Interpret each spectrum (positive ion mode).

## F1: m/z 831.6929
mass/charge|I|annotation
184.0598|100|C8H10NO4+
813.6677|10|
771.6545|3|
-> C47H96N2O7P+; most likely C47H95N2O7P as [M+H]+. No structure assigned. This scan alone may not settle the call. Estimated probability 0.79. RT 22.4 min.

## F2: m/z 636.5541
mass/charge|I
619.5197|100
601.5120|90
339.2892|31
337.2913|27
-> Tentative composition C39H74NO5+. This scan alone may not settle the call. RT 22.4 min.

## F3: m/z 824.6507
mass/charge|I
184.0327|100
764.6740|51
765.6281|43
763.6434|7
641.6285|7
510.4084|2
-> Ion formula C48H91NO7P+; adduct and structure open. This scan alone may not settle the call. RT 22.4 min.

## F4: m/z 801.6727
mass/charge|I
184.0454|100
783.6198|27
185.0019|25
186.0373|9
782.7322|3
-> Tentative composition C46H92N2O6P+. The selected precursor is its M+2 isotope peak. RT 22.4 min.

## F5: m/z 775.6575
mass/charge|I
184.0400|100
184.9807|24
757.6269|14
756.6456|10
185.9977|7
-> Tentative composition C44H90N2O6P+. The selected precursor is its M+2 isotope peak. RT 22.5 min.

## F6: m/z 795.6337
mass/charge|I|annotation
612.5692|100|
736.5615|43|C41H80NNaO6P+ loss of C3H9N
613.5730|33|
737.5652|16|
146.9819|15|C2H5NaO4P+
795.6358|3|C44H89N2NaO6P+ (precursor)
184.0736|3|
572.5767|3|
590.5883|3|
-> C44H89N2NaO6P+; most likely C44H89N2O6P as [M+Na]+. No structure assigned. Class: Sphingolipids. Estimated probability 0.78. RT 22.5 min.

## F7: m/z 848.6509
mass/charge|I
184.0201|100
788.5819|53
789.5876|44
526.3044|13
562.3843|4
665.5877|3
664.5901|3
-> Tentative composition C50H91NO7P+. This scan alone may not settle the call. Some main peaks are unassigned, so the spectrum may be mixed. RT 22.5 min.

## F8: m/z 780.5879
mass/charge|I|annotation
392.2540|100|C19H39NO5P+
389.2980|40|
762.5869|16|
294.3341|3|
639.5773|3|
392.9374|2|
-> C45H83NO7P+; most likely C45H82NO7P as [M+H]+. No structure assigned. Class: Glycerophospholipids. Estimated probability 0.85. RT 22.6 min.

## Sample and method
Source: Homo sapiens
Sample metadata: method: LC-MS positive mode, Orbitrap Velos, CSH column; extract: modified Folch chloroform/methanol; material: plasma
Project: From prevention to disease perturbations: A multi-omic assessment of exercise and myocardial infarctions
